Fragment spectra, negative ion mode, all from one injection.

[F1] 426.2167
WEAK (<10%): 77.9361	80.9742	81.0807	100.9333	129.9374	145.1033	149.9653	149.9737	149.9842	149.9927	150.0018	175.0148	179.9701	192.8712	192.8816	202.0685	232.0060	372.2303 | MEDIUM (10-30%): 199.0375 | STRONG (>30%): 62.9638 [CClO-]	390.2396 [C21H32N3O4- (loss of HCl)]
-> C21H33ClN3O4-; most likely C21H33N3O4 as [M+Cl]-. No structure assigned. This ion alone may not settle the call. Observed at 9.9 min. CE 35.

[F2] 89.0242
WEAK (<10%): 59.0136 [C2H3O2- (loss of CH2O)]	77.3021 | STRONG (>30%): 89.0241 [C3H5O3- (precursor)]
-> C3H5O3-; most likely C3H6O3 as [M-H]-. No structure assigned. A better scan would help confirm this. Observed at 10.0 min. CE 35.
Chance of each structure for C3H6O3 [M-H]-: 0.26 3-hydroxypropionic acid, O=C(O)CCO | 0.07 Methoxyacetic acid, COCC(=O)O | 0.07 Lactic acid, CC(O)C(=O)O | 0.06 Dihydroxyacetone, O=C(CO)CO | 0.03 3-(hydroxymethyl)oxiran-2-ol, OCC1OC1O | 0.51 other

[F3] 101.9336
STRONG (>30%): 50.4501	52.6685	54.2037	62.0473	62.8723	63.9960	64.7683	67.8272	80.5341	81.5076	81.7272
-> Likely inorganic or metal-containing ion. A better scan would help confirm this. Observed at 10.0 min. CE 35.

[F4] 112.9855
WEAK (<10%): 58.9658	66.0336	75.9120	84.9905 [CF3O- (loss of CO)]	112.9852 [C2F3O2- (precursor)] | STRONG (>30%): 68.9954 [CF3- (loss of CO2)]
-> [M-H]- of C2HF3O2; best candidate, uncertain: Trifluoroacetic acid, O=C(O)C(F)(F)F. Class: Carboxylic acids and derivatives. Observed at 10.0 min. CE 35.
Chance of each structure for C2HF3O2 [M-H]-: 0.60 Trifluoroacetic acid, O=C(O)C(F)(F)F | 0.40 other

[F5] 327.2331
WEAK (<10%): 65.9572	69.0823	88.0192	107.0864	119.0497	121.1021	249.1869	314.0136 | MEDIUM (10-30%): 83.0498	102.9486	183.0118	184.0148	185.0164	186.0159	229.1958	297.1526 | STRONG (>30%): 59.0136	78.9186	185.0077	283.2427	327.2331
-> Composition C22H31O2-; not identified further. Observed at 10.0 min. CE 35.

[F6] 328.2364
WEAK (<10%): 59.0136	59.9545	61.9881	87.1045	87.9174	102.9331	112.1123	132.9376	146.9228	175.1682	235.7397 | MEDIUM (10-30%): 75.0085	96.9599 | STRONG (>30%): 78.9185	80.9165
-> Composition C22H31O2-; not identified further. What was isolated is the M+1 isotope of that ion. The spectrum may be mixed. Observed at 10.0 min. CE 35.

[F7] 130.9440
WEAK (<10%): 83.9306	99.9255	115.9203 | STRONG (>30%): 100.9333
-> Likely inorganic or metal-containing ion. Observed at 10.0 min. CE 35.

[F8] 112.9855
WEAK (<10%): 56.6647	84.9903 [CF3O- (loss of CO)]	112.9852 [C2F3O2- (precursor)] | STRONG (>30%): 68.9954 [CF3- (loss of CO2)]
-> Likely Trifluoroacetic acid, O=C(O)C(F)(F)F (C2HF3O2, [M-H]-). Observed at 9.9 min. CE 35.
Chance of each structure for C2HF3O2 [M-H]-: 0.81 Trifluoroacetic acid, O=C(O)C(F)(F)F | 0.19 other

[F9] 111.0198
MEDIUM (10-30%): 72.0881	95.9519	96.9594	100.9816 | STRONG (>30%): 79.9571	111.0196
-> Likely inorganic or metal-containing ion. Observed at 10.0 min. CE 35.

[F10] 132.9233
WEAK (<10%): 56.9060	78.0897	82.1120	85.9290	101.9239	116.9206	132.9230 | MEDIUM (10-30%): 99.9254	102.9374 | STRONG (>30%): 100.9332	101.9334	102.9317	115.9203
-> Likely inorganic or metal-containing ion. Observed at 10.0 min. CE 35.

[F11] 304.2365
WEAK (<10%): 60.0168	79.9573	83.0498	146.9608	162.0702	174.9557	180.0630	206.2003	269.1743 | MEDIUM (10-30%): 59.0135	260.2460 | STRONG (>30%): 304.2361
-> Composition C20H31O2-; not identified further. What was isolated is the M+1 isotope of that ion. Observed at 10.0 min. CE 35.

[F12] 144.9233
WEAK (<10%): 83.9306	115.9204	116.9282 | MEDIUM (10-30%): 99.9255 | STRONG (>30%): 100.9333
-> Likely inorganic or metal-containing ion. Observed at 10.0 min. CE 35.

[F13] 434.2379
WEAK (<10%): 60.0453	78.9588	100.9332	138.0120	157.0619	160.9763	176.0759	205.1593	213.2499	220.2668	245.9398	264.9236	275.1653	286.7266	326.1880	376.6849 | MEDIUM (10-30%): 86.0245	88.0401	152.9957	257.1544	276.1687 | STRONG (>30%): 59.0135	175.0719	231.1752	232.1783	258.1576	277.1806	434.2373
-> C23H33N2O6-; most likely C23H34N2O6 as [M-H]-. No structure assigned. What was isolated is the M+1 isotope of that ion. Observed at 9.9 min. CE 35.

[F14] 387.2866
MEDIUM (10-30%): 61.9882	139.1757	297.8969 | STRONG (>30%): 102.0559 [C4H8NO2-]	295.2277 [C18H31O3- (loss of C2H8N2O2)]
-> Tentative composition C20H39N2O5-. Observed at 9.9 min. CE 35.

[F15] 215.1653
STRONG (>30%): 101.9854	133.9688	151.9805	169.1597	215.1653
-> Composition C12H23O3-; not identified further. Observed at 9.9 min. CE 35.

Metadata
Organism or sample type: Homo sapiens
Instrument: Thermo Fusion Tribrid Orbitrap
Clinical group: ulcerative colitis
Material: colon biopsy
Treatment: before FMT-AID
Sample: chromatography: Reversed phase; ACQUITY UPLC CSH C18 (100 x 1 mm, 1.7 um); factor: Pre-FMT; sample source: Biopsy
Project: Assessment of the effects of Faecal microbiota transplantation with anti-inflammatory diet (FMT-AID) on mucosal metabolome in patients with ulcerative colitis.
